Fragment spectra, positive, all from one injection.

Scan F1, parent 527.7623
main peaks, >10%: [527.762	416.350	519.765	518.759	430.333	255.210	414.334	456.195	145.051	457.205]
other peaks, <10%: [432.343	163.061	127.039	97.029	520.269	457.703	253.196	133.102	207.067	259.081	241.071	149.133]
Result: By mass alone: 149.133 C11H17+, 145.051 C7H5N4+, 133.102 C10H13+, 127.039 C6H7O3+, 97.029 C5H5O2+. Elutes at 3.2 min.

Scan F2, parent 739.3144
main peaks, >10%: [207.065 [C11H11O4+]	369.116	175.039 [C10H7O3+]	208.068]
other peaks, <10%: [351.106 [C17H19O8+]	147.043 [C9H7O2+]	127.038	566.212	191.144	370.121	401.135	209.152	225.076]
Result: Ion C36H51O16+, likely [M+H]+ of C36H50O16; structure open. Elutes at 3.2 min.

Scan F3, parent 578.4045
main peaks, >10%: [578.406 [C33H56NO7+ (precursor)]	255.211 [C19H27+]]
other peaks, <10%: [560.393 [C33H54NO6+ (loss of H2O)]	161.133 [C12H17+]	435.273 [C25H39O6+]	576.388	256.214	561.396	273.221 [C19H29O+]	147.118 [C11H15+]	114.092 [C6H12NO+]	126.129 [C8H16N+]	436.275	173.133 [C13H17+]	145.101 [C11H13+]	253.195 [C19H25+]	562.397	159.116	162.135]
Result: [M+H]+ of C33H55NO7; probably CC1CCC2(NC1)OC1CC3C4CCC5CC(OC6OC(CO)C(O)C(O)C6O)CCC5(C)C4CCC3(C)C1C2C or a near isomer. Likely class: Steroids and steroid derivatives. Elutes at 3.2 min.
Possible structures for C33H55NO7 [M+H]+ (probability): 0.71 CC1CCC2(NC1)OC1CC3C4CCC5CC(OC6OC(CO)C(O)C(O)C6O)CCC5(C)C4CCC3(C)C1C2C | 0.29 not listed

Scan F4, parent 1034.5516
main peaks, >10%: [1034.551 [C50H84NO21+ (precursor)]	578.402	255.210 [C19H27+]	416.351	579.407	145.050 [C6H9O4+]	273.222 [C19H29O+]	398.339]
other peaks, <10%: [115.041	127.039 [C6H7O3+]	256.213	1016.542 [C50H82NO20+ (loss of H2O)]	417.354	163.062	579.237	97.030 [C5H5O2+]	114.091 [C6H12NO+]	1017.541	161.132 [C12H17+]	479.190 [C24H31O10+]	435.271 [C32H35O+]	147.117 [C11H15+]]
Result: [M+H]+ of C50H83NO21; probably Tomatine, CC1CCC2(NC1)OC1CC3C4CCC5CC(OC6OC(CO)C(OC7OC(CO)C(O)C(OC8OCC(O)C(O)C8O)C7OC7OC(CO)C(O)C(O)C7O)C(O)C6O)CCC5(C)C4CCC3(C)C1C2C or a near isomer. Likely class: Steroids and steroid derivatives. Elutes at 3.2 min.
Possible structures for C50H83NO21 [M+H]+ (probability): 0.81 Tomatine, CC1CCC2(NC1)OC1CC3C4CCC5CC(OC6OC(CO)C(OC7OC(CO)C(O)C(OC8OCC(O)C(O)C8O)C7OC7OC(CO)C(O)C(O)C7O)C(O)C6O)CCC5(C)C4CCC3(C)C1C2C | 0.06 CC1CCC2(NC1)OC1CC3C4CCC5CC(OC6OC(CO)C(OC7OC(CO)C(OC8OCC(O)C(O)C8O)C(O)C7OC7OC(CO)C(O)C(O)C7O)C(O)C6O)CCC5(C)C4CCC3(C)C1C2C | 0.13 not listed

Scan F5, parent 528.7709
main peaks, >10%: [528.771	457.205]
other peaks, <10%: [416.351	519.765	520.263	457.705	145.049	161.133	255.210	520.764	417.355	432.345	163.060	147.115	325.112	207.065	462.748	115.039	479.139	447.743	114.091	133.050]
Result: By mass alone: 161.133 C12H17+, 115.039 C5H7O3+. Elutes at 3.2 min.

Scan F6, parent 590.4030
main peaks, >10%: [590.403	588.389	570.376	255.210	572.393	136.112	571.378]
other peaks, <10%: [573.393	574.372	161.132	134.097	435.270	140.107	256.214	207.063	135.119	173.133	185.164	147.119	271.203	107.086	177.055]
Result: Precursor loses H2O to 572.393. By mass alone: 173.133 C13H17+, 161.132 C12H17+, 136.112 C9H14N+, 134.097 C9H12N+. Elutes at 3.3 min.

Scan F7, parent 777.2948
main peaks, >10%: [391.089 [C15H19O12+]	423.115	588.194	777.293 [C36H50NaO17+ (precursor)]	589.199	424.119	392.091	422.107	369.106	590.202	347.099 [C14H19O10+]	620.220]
other peaks, <10%: [557.173	745.269 [C35H46NaO16+ (loss of CH4O)]	574.174	556.168	204.065	621.224	390.083	513.183 [C20H33O15+]	713.243	606.203]
Result: Tentative composition C36H50NaO17+. Another ion of the same compound would help confirm this. Elutes at 3.3 min.

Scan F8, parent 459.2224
main peaks, >10%: [211.169 [C13H23O2+]	193.159 [C13H21O+]	135.117 [C10H15+]	175.148 [C13H19+]	133.101 [C10H13+]	137.097 [C9H13O+]	109.102 [C8H13+]	191.143 [C13H19O+]	151.148 [C11H19+]	151.111 [C10H15O+]	149.133 [C11H17+]	119.086 [C9H11+]	212.172]
other peaks, <10%: [209.153	145.051 [C6H9O4+]	127.039 [C6H7O3+]	194.162	107.086 [C8H11+]	121.101 [C9H13+]	123.080 [C8H11O+]	110.105	138.100]
Result: Tentatively CC1=CC(=O)CC(C)(C)C1CCC(C)OC1OC(COC(=O)CC(=O)O)C(O)C(O)C1O or a related isomer (C22H34O10, [M+H]+). Likely class: Fatty Acyls. Elutes at 3.3 min.
Possible structures for C22H34O10 [M+H]+ (probability): 0.67 CC1=CC(=O)CC(C)(C)C1CCC(C)OC1OC(COC(=O)CC(=O)O)C(O)C(O)C1O | 0.33 not listed

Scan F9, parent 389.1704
main peaks, >10%: [204.066 [C11H10NO3+]	172.039 [C10H6NO2+]	205.069]
other peaks, <10%: [357.145 [C19H21N2O5+ (loss of CH4O)]	166.087 [C9H12NO2+]]
Result: Ion C20H25N2O6+, likely [M+H]+ of C20H24N2O6; structure open. Elutes at 3.3 min.

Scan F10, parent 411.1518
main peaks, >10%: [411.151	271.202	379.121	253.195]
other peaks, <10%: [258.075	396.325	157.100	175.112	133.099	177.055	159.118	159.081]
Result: Tentative composition C20H24N2NaO6+. Another ion of the same compound would help confirm this. Elutes at 3.4 min.

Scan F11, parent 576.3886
main peaks, >10%: [576.389 [C33H54NO7+ (precursor)]]
other peaks, <10%: [253.195 [C19H25+]	558.377 [C33H52NO6+ (loss of H2O)]	559.380	157.101 [C12H13+]	271.204	254.199	255.211 [C19H27+]	433.257 [C25H37O6+]	114.092 [C6H12NO+]	147.117 [C11H15+]	535.249	159.116 [C12H15+]	126.128 [C8H16N+]	574.367	197.131	560.395	145.102 [C11H13+]	145.050 [C6H9O4+]	434.259	124.112 [C8H14N+]	396.320]
Result: Tentatively 3beta-{O-glucopyranosyloxy}-22alphaN-spirosol-5-ene, CC1CCC2(NC1)OC1CC3C4CC=C5CC(OC6OC(CO)C(O)C(O)C6O)CCC5(C)C4CCC3(C)C1C2C or a related isomer (C33H53NO7, [M+H]+). Likely class: Steroids and steroid derivatives. Elutes at 3.4 min.
Possible structures for C33H53NO7 [M+H]+ (probability): 0.54 3beta-{O-glucopyranosyloxy}-22alphaN-spirosol-5-ene, CC1CCC2(NC1)OC1CC3C4CC=C5CC(OC6OC(CO)C(O)C(O)C6O)CCC5(C)C4CCC3(C)C1C2C | 0.46 not listed

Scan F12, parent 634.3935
main peaks, >10%: [574.373 [C33H52NO7+ (loss of C2H4O2)]	253.195 [C19H25+]	575.375	634.392 [C35H56NO9+ (precursor)]	271.205 [C19H27O+]	149.096 [C10H13O+]	433.255	545.345]
other peaks, <10%: [576.381	616.381	157.101 [C12H13+]	163.111	254.200	131.085	147.117 [C11H15+]	546.348	556.363 [C33H50NO6+ (loss of C2H6O3)]	161.132	434.261	211.150	255.210 [C19H27+]	133.101]
Result: Ion C35H56NO9+, likely [M+H]+ of C35H55NO9; structure open. A better scan would help confirm this. Elutes at 3.4 min.
Possible structures for C35H55NO9 [M+H]+ (probability): 0.10 CC(=O)OC1CC(C)CNC12OC1CC3C4CC=C5CC(OC6OC(CO)C(O)C(O)C6O)CCC5(C)C4CCC3(C)C1C2C (in silico) | 0.90 not listed

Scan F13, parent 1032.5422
main peaks, >10%: [1032.542 [C50H82NO21+ (precursor)]	414.337 [C27H44NO2+]	253.196 [C19H25+]	396.327 [C27H42NO+]	576.389 [C33H54NO7+]	145.050 [C6H9O4+]]
other peaks, <10%: [1014.528 [C50H80NO20+ (loss of H2O)]	163.061 [C6H11O5+]	271.205 [C19H27O+]	415.340	127.040 [C6H7O3+]	1015.529	254.199	378.316 [C27H40N+]	397.329	157.102 [C12H13+]	577.392	115.040 [C5H7O3+]	97.029 [C5H5O2+]	126.128 [C8H16N+]	416.348	578.401]
Result: [M+H]+ of C50H81NO21; probably Dehydrotomatine, CC1CCC2(NC1)OC1CC3C4CC=C5CC(OC6OC(CO)C(OC7OC(CO)C(O)C(OC8OCC(O)C(O)C8O)C7OC7OC(CO)C(O)C(O)C7O)C(O)C6O)CCC5(C)C4CCC3(C)C1C2C or a near isomer. Likely class: Steroids and steroid derivatives. Elutes at 3.4 min.
Possible structures for C50H81NO21 [M+H]+ (probability): 0.44 Dehydrotomatine, CC1CCC2(NC1)OC1CC3C4CC=C5CC(OC6OC(CO)C(OC7OC(CO)C(O)C(OC8OCC(O)C(O)C8O)C7OC7OC(CO)C(O)C(O)C7O)C(O)C6O)CCC5(C)C4CCC3(C)C1C2C | 0.56 not listed

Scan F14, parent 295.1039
main peaks, >10%: [115.040 [C5H7O3+]	97.029 [C5H5O2+]	133.050 [C5H9O4+]	145.050 [C6H9O4+]	127.040	116.043	241.070	163.060 [C6H11O5+]	109.029 [C6H5O2+]]
other peaks, <10%: [98.032	193.050 [C10H9O4+]	169.052	103.040 [C4H7O3+]	99.045 [C5H7O2+]	134.053	157.050 [C7H9O4+]	125.023 [C6H5O3+]	223.061 [C11H11O5+ (loss of H8O4)]	128.044	117.044	211.059	139.040]
Result: Ion C11H19O9+, likely [M+H]+ of C11H18O9; structure open. Elutes at 3.4 min.
Possible structures for C11H20O10 [M+H-H2O]+ (probability): 0.12 Vicianose, OC1COC(OCC2OC(O)C(O)C(O)C2O)C(O)C1O | 0.88 not listed

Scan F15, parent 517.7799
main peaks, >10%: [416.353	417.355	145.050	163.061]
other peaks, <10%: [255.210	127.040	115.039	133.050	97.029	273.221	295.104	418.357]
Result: By mass alone: 127.040 C6H7O3+, 115.039 C5H7O3+. Elutes at 3.5 min.

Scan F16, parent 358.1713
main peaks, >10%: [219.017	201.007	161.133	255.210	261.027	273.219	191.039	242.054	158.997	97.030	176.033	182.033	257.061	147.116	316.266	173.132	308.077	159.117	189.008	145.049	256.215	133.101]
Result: By mass alone: 133.101 C10H13+. Elutes at 3.5 min.

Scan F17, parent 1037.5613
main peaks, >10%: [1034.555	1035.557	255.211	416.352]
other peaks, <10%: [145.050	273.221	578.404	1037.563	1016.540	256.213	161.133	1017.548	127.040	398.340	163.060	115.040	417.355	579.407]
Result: Ion C49H85N2O21+, likely [M+NH4]+ of C49H81NO21; structure open. Elutes at 3.5 min.

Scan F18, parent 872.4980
main peaks, >10%: [872.500 [C44H74NO16+ (precursor)]	416.351	255.209]
other peaks, <10%: [161.132 [C12H17+]	163.060 [C6H11O5+]	273.221 [C19H29O+]	854.485	145.049 [C6H9O4+]	855.493	870.475	417.354	147.116 [C11H15+]	579.404	578.401	177.055 [C10H9O3+]	256.212	114.092 [C6H12NO+]	204.063	115.039 [C5H7O3+]	398.341	383.326	97.029 [C5H5O2+]]
Result: Ion C44H74NO16+, likely [M+H]+ of C44H73NO16; structure open. Likely class: Steroids and steroid derivatives. Elutes at 3.6 min.
Possible structures for C44H73NO16 [M+H]+ (probability): 0.07 CC1CCC2(NC1)OC1CC3C4CCC5CC(OC6OC(CO)C(OC7OC(CO)C(O)C(O)C7OC7OCC(O)C(O)C7O)C(O)C6O)CCC5(C)C4CCC3(C)C1C2C | 0.03 CC1CCC2(NC1)OC1CC3C4CCC5CC(OC6OC(CO)C(O)C(OC7OCC(O)C(O)C7O)C6OC6OC(CO)C(O)C(O)C6O)CCC5(C)C4CCC3(C)C1C2C (in silico) | 0.90 not listed

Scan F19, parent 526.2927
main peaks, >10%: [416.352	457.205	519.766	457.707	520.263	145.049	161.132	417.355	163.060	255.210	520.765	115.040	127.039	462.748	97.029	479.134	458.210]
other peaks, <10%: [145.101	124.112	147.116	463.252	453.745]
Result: By mass alone: 161.132 C12H17+, 147.116 C11H15+, 145.101 C11H13+, 124.112 C8H14N+, 115.040 C5H7O3+, 97.029 C5H5O2+. Elutes at 3.6 min.

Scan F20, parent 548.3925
main peaks, >10%: [548.394 [C32H54NO6+ (precursor)]	255.211 [C19H27+]	416.352 [C27H46NO2+]]
other peaks, <10%: [530.382 [C32H52NO5+ (loss of H2O)]	161.132 [C12H17+]	145.049	163.059	405.264 [C24H37O5+]	387.141	256.216	417.358	127.041	357.131	406.267	145.102 [C11H13+]	531.383	162.136	126.128 [C8H16N+]	167.075	435.272	144.144	259.083]
Result: Ion C32H54NO6+, likely [M+H]+ of C32H53NO6; structure open. Likely class: Steroids and steroid derivatives. A better scan would help confirm this. Elutes at 3.6 min.
Possible structures for C32H53NO6 [M+H]+ (probability): 0.15 CC1CCC2(NC1)OC1CC3C4CCC5CC(OC6OCC(O)C(O)C6O)CCC5(C)C4CCC3(C)C1C2C (in silico) | 0.85 not listed

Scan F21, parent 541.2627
main peaks, >10%: [275.201 [C18H27O2+]	293.210 [C18H29O3+]	153.092 [C9H13O2+]	173.133 [C13H17+]	257.189 [C18H25O+]	276.203	187.148 [C14H19+]	416.352	219.136	149.096 [C10H13O+]	159.118 [C12H15+]	191.143 [C13H19O+]	179.106	233.151	229.192	121.101 [C9H13+]	294.213	137.097 [C9H13O+]	217.156	145.049]
other peaks, <10%: [259.202	123.116 [C9H15+]]
Result: Ion C27H41O11+, likely [M+H]+ of C27H40O11; structure open. Elutes at 3.6 min.

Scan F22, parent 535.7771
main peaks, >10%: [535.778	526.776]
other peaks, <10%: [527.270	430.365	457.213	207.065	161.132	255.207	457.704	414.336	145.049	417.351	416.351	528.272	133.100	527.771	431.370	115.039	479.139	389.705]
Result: By mass alone: 161.132 C12H17+, 115.039 C5H7O3+. Elutes at 3.6 min.

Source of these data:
Sample origin: Solanum lycopersicum
Mass spectrometer: maXis
Preparation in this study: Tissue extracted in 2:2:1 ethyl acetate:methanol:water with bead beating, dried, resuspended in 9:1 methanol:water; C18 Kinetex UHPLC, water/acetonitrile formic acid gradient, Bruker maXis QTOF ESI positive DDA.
Material: wilted petiole
Method: maXis QTOF, C18, positive mode
Data set: 3D Nightshade MaXis
Tags: Plant, Metabolomics, Untargeted Metabolomics, Nightshade
Accession: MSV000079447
